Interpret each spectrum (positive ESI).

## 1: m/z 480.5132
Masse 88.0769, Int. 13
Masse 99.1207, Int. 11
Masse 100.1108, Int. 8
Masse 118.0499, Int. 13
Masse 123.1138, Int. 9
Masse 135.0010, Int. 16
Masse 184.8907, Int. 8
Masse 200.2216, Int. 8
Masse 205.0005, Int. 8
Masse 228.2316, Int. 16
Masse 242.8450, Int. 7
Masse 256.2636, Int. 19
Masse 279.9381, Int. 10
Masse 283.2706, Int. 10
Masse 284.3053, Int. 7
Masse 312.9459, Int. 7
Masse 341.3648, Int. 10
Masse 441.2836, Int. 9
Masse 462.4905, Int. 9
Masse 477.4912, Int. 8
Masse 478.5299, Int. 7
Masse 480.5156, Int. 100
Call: Tentative composition C32H66NO+. Eluted at 10.6 min.

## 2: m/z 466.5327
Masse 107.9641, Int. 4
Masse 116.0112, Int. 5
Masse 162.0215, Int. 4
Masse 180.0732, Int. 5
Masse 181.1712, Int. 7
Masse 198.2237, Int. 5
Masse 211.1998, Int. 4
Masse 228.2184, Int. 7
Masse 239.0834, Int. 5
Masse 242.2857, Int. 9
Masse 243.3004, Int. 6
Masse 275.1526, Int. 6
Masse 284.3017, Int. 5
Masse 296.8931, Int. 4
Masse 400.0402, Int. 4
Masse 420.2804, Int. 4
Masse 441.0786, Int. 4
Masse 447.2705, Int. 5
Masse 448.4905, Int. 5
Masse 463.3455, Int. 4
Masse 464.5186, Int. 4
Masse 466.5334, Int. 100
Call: Tentative composition C32H68N+. This scan alone may not settle the call. Eluted at 10.7 min.

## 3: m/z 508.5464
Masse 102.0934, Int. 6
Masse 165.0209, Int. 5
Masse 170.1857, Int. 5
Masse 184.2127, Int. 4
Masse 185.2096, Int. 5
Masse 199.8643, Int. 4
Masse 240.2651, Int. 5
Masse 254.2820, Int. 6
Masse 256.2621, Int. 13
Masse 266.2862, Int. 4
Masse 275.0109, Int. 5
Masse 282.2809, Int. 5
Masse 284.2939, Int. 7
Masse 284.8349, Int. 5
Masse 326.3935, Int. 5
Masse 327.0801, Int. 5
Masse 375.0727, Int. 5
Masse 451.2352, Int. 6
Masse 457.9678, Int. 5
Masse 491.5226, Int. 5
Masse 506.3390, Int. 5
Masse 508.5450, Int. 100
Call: Tentative composition C34H70NO+. Eluted at 10.8 min.

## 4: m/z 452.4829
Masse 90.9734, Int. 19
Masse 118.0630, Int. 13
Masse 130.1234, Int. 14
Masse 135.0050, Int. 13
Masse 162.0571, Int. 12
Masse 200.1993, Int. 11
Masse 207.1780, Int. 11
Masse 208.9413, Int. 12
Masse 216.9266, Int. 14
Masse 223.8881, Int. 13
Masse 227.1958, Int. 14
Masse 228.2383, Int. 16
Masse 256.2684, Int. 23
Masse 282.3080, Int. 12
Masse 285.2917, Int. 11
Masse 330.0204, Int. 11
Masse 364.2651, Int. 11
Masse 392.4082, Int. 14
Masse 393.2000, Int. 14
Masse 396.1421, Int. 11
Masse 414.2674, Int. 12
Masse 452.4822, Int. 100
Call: Tentative composition C30H62NO+. This scan alone may not settle the call. Some main peaks are unassigned, so the spectrum may be mixed. Eluted at 10.8 min.

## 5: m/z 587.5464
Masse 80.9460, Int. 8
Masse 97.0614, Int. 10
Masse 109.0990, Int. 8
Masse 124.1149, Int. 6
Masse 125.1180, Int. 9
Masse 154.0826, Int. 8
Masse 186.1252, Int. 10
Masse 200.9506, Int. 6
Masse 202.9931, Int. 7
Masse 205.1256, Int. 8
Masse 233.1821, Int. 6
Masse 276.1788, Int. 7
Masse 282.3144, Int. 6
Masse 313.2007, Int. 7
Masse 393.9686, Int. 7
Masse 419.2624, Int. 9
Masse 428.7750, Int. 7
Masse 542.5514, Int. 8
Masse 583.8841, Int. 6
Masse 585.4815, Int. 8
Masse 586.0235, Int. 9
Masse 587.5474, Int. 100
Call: Tentative composition C36H72N2NaO2+. This ion alone may not settle the call. Eluted at 10.9 min.

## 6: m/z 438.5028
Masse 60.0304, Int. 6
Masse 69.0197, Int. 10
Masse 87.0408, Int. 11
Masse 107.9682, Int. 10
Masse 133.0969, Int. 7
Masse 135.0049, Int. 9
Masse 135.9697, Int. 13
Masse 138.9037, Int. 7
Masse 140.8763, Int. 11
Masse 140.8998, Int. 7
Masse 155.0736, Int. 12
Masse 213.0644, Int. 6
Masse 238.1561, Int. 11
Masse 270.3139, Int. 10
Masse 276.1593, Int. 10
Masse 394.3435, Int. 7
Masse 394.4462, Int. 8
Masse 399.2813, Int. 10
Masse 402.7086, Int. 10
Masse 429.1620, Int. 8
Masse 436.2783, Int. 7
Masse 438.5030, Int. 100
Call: Tentative composition C30H64N+. This scan alone may not settle the call. Eluted at 10.9 min.

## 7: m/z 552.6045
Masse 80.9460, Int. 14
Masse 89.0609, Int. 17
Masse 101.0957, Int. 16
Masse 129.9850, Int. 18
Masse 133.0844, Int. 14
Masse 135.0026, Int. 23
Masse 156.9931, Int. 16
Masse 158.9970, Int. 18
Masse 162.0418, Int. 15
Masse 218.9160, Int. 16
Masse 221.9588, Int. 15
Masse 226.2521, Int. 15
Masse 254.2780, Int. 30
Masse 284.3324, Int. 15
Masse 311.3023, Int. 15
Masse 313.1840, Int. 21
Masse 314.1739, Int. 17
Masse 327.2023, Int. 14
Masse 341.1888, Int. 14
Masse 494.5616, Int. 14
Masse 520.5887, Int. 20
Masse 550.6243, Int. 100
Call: By mass alone: 89.0609 C4H9O2+. Possible markers: 89.0609 (polyethylene glycol unit). Formula: undetermined. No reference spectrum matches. Eluted at 10.9 min.

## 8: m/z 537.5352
Masse 159.0973, Int. 8
Masse 170.1885, Int. 7
Masse 206.1720, Int. 7
Masse 255.2860, Int. 6
Masse 256.2551, Int. 7
Masse 256.7204, Int. 6
Masse 257.1857, Int. 7
Masse 257.2622, Int. 7
Masse 262.2407, Int. 7
Masse 270.3174, Int. 12 [C18H40N+]
Masse 281.2999, Int. 19
Masse 282.2785, Int. 100 [C18H36NO+]
Masse 283.2803, Int. 28
Masse 284.3351, Int. 7
Masse 299.3034, Int. 19 [C18H39N2O+]
Masse 381.8076, Int. 8
Masse 452.4865, Int. 7 [C30H62NO+]
Masse 492.5446, Int. 7
Masse 499.3901, Int. 6
Masse 519.2991, Int. 7
Masse 534.5583, Int. 16
Masse 535.5995, Int. 9
Call: Tentative composition C34H69N2O2+. (p = 0.71). Eluted at 11.0 min.
Structure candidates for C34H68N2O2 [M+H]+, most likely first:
  N-[2-(hexadecanoylamino)ethyl]hexadecanamide, CCCCCCCCCCCCCCCC(=O)NCCNC(=O)CCCCCCCCCCCCCCC 0.29
  2-hexyl-N-[2-(2-hexyldecanoylamino)ethyl]decanamide, CCCCCCCCC(CCCCCC)C(=O)NCCNC(=O)C(CCCCCC)CCCCCCCC 0.03
  something else 0.68

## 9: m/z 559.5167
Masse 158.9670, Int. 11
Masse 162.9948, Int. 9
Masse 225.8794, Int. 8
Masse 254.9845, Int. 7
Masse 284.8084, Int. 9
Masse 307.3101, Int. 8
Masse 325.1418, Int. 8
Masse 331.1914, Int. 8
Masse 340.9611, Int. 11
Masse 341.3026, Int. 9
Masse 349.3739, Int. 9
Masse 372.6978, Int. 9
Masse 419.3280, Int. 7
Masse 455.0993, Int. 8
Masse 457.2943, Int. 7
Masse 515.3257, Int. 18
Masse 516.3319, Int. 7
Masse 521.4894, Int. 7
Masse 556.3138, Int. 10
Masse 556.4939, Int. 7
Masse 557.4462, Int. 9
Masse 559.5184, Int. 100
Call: Tentative composition C34H68N2NaO2+. This ion alone may not settle the call. Eluted at 11.0 min.

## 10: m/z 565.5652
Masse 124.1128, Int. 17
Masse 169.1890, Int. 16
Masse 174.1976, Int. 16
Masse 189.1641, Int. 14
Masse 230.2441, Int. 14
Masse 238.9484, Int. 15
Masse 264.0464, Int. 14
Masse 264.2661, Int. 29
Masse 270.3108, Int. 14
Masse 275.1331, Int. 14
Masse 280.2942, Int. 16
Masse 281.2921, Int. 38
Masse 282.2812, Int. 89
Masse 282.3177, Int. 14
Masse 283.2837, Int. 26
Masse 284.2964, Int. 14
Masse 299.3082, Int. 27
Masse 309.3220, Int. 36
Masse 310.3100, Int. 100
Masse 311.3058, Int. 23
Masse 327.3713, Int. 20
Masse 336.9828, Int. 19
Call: Tentative composition C36H73N2O2+. This scan alone may not settle the call. Eluted at 11.1 min.

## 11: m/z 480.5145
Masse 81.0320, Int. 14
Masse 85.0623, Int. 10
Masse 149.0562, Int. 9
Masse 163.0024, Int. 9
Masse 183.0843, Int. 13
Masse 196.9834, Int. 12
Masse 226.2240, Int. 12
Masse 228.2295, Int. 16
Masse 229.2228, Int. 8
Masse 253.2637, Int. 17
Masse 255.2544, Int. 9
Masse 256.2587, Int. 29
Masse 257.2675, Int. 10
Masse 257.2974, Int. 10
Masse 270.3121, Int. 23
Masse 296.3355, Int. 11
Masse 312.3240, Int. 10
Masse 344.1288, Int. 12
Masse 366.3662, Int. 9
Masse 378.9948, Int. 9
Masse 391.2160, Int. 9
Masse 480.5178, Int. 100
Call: Tentative composition C32H66NO+. This scan alone may not settle the call. Eluted at 11.2 min.

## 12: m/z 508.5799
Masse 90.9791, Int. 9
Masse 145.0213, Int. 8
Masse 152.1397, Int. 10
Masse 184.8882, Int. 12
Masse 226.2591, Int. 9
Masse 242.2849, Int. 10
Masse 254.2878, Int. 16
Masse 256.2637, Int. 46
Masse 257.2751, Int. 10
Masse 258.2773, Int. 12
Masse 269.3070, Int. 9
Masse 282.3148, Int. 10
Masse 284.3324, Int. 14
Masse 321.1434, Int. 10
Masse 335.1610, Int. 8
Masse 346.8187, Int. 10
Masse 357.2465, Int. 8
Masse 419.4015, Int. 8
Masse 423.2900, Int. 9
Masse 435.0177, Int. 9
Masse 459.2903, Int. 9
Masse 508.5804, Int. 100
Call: Tentative composition C35H74N+. This scan alone may not settle the call. Eluted at 11.3 min.

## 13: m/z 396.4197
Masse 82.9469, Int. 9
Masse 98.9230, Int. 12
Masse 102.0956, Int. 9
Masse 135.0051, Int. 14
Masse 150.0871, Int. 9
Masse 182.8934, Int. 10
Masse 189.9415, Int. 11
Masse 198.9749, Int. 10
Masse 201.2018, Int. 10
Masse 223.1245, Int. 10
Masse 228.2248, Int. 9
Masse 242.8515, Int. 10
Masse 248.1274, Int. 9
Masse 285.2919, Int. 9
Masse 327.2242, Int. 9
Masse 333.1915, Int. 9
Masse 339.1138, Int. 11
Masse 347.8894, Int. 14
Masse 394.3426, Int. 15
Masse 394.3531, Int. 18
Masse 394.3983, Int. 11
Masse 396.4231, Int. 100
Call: Tentative composition C26H54NO+. This scan alone may not settle the call. Eluted at 11.3 min.

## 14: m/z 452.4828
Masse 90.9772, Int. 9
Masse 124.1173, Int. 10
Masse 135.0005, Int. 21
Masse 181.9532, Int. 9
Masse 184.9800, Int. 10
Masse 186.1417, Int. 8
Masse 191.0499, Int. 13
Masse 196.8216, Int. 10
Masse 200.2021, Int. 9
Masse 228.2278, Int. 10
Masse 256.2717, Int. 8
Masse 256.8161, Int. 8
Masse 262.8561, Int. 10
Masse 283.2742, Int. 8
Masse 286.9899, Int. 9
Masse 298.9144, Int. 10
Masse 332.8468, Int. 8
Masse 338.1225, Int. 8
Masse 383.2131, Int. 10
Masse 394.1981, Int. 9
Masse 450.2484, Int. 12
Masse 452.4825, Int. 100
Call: Tentative composition C30H62NO+. This scan alone may not settle the call. Eluted at 11.4 min.

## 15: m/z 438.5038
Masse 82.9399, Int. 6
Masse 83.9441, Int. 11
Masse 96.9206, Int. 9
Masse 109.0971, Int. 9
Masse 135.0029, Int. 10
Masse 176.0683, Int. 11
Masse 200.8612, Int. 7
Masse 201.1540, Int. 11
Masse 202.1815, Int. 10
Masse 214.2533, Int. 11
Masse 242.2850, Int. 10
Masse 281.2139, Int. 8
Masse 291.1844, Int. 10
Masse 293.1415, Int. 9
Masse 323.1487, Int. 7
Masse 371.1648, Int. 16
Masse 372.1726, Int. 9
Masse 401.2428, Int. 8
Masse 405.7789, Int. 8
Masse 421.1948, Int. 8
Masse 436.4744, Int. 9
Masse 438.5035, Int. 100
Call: Tentative composition C30H64N+. Eluted at 11.4 min.

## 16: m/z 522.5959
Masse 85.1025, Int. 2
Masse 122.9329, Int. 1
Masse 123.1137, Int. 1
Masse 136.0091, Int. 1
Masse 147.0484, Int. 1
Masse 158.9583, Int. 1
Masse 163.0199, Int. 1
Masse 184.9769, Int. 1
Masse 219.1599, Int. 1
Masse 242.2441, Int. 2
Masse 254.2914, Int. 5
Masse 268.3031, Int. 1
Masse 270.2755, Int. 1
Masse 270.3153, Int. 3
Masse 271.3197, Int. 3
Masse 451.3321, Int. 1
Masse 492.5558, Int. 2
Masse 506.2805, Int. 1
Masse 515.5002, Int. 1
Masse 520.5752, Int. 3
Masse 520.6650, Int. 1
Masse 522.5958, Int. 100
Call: Tentative composition C36H76N+. Eluted at 11.5 min.

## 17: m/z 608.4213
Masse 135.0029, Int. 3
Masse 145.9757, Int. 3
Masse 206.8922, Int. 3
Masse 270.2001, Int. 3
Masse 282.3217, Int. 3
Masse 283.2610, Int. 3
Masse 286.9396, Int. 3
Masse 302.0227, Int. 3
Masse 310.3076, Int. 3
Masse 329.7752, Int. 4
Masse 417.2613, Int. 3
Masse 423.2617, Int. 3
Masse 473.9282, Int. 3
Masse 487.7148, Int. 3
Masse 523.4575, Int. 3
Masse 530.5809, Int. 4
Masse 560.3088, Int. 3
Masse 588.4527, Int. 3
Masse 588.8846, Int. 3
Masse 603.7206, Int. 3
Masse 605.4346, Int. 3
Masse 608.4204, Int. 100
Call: Tentative composition C36H60NNaO3P+. This ion alone may not settle the call. Eluted at 11.7 min.

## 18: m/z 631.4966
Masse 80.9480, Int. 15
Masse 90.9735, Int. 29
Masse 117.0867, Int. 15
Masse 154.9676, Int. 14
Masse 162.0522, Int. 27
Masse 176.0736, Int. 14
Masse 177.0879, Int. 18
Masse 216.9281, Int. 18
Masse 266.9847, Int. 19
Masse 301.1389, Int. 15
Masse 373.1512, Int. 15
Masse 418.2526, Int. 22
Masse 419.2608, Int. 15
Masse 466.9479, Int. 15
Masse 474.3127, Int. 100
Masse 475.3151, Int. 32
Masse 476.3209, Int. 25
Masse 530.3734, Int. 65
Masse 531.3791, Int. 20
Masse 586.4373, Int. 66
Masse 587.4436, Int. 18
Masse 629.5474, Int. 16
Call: Tentative composition C37H68NaO6+. This scan alone may not settle the call. Some main peaks are unassigned, so the spectrum may be mixed. Eluted at 11.8 min.

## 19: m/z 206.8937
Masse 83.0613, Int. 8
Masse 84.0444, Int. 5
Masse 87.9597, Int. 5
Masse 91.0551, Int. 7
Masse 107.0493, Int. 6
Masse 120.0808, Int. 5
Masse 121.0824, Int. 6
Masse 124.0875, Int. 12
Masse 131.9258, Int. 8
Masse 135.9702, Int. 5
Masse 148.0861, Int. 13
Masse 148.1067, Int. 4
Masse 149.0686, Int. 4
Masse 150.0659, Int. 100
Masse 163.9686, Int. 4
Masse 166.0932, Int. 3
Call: Formula: undetermined. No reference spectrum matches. Eluted at 12.2 min.

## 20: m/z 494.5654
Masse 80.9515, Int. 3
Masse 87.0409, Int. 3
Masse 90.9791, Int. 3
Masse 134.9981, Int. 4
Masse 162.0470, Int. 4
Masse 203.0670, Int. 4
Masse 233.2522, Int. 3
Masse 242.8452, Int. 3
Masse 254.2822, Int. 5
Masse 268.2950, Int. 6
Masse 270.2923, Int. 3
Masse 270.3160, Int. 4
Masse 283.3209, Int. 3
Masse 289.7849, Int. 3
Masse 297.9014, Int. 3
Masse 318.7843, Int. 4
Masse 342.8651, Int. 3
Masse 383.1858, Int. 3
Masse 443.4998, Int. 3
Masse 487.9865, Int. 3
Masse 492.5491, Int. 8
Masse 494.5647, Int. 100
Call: Tentative composition C34H72N+. Eluted at 12.7 min.

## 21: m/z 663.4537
Masse 151.0749, Int. 11
Masse 157.0978, Int. 11
Masse 176.0602, Int. 10
Masse 204.1277, Int. 10
Masse 204.1522, Int. 14
Masse 206.1378, Int. 13
Masse 208.8929, Int. 10
Masse 226.9532, Int. 11
Masse 330.9852, Int. 10
Masse 360.9793, Int. 10
Masse 383.1357, Int. 15
Masse 425.4765, Int. 10
Masse 439.2078, Int. 35
Masse 475.2812, Int. 10
Masse 495.2676, Int. 100 [C30H40O4P+]
Masse 496.2697, Int. 40
Masse 551.3295, Int. 61 [C34H48O4P+]
Masse 552.3242, Int. 19
Masse 607.3924, Int. 67 [C38H56O4P+]
Masse 608.3998, Int. 25
Masse 625.0188, Int. 12
Masse 663.4603, Int. 10 [C42H64O4P+ (precursor)]
Call: [M+H]+ of C42H63O4P; best candidate, uncertain: Tris(2,4-di-tert-butylphenyl)phosphate, CC(C)(C)c1ccc(OP(=O)(Oc2ccc(C(C)(C)C)cc2C(C)(C)C)Oc2ccc(C(C)(C)C)cc2C(C)(C)C)c(C(C)(C)C)c1. (p = 0.54). Eluted at 12.9 min.
Structure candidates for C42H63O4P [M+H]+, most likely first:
  Tris(2,4-di-tert-butylphenyl)phosphate, CC(C)(C)c1ccc(OP(=O)(Oc2ccc(C(C)(C)C)cc2C(C)(C)C)Oc2ccc(C(C)(C)C)cc2C(C)(C)C)c(C(C)(C)C)c1 0.54
  tris(2,6-ditert-butylphenyl) phosphate, CC(C)(C)c1cccc(C(C)(C)C)c1OP(=O)(Oc1c(C(C)(C)C)cccc1C(C)(C)C)Oc1c(C(C)(C)C)cccc1C(C)(C)C 0.08
  tris(2,5-ditert-butylphenyl) phosphate, CC(C)(C)c1ccc(C(C)(C)C)c(OP(=O)(Oc2cc(C(C)(C)C)ccc2C(C)(C)C)Oc2cc(C(C)(C)C)ccc2C(C)(C)C)c1 0.04
  something else 0.34

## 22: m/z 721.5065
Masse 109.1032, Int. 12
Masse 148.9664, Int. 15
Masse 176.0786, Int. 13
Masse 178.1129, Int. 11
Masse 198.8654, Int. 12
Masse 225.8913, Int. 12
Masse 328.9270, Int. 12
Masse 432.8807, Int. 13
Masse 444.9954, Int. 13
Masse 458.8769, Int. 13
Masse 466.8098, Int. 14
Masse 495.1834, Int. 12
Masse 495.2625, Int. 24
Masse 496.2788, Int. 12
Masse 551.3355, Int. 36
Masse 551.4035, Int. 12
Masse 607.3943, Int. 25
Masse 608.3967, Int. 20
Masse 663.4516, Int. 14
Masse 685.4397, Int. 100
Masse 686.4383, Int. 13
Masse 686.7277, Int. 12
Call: Tentative composition C44H70N2O4P+. This ion alone may not settle the call. Some main peaks are unassigned, so the spectrum may be mixed. Eluted at 12.9 min.

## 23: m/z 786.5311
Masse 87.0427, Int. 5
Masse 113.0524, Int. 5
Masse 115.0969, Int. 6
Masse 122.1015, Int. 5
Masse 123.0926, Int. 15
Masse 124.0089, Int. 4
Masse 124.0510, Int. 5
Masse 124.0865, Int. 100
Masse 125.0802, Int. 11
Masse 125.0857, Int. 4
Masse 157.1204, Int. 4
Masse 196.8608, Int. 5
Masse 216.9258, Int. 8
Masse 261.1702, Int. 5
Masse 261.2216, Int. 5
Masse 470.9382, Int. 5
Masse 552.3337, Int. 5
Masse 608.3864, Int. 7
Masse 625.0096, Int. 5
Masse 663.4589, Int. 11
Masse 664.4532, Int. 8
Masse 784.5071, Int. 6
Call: Tentative composition C42H77NO10P+. Some main peaks are unassigned, so the spectrum may be mixed. Eluted at 12.9 min.

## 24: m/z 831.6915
Masse 135.1136, Int. 8 [C5H15N2O2+]
Masse 166.0954, Int. 7
Masse 184.0723, Int. 100 [C5H15NO4P+]
Masse 185.0741, Int. 9
Masse 258.8204, Int. 6
Masse 296.9893, Int. 7
Masse 297.1743, Int. 7
Masse 305.1498, Int. 6
Masse 314.7737, Int. 6
Masse 329.9986, Int. 7
Masse 341.3208, Int. 10 [C25H41+]
Masse 380.0906, Int. 7
Masse 438.7485, Int. 7
Masse 477.7216, Int. 7
Masse 525.1044, Int. 6
Masse 630.6471, Int. 6
Masse 687.6384, Int. 6
Masse 689.6339, Int. 8
Masse 690.6582, Int. 9 [C41H89NO4P+]
Masse 705.7302, Int. 9
Masse 829.7026, Int. 7
Masse 831.6948, Int. 21 [C47H96N2O7P+ (precursor)]
Call: A weak lead: SM 42:1;O3, C47H95N2O7P, [M+H]+. (p = 0.64). Eluted at 13.3 min.

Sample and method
Organism listed for the study: Homo sapiens
Instrument: maXis
Preparation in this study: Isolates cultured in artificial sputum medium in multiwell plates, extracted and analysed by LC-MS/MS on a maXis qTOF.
Medium: artificial sputum medium
Material: culture
Study: CF Strains ASM Media
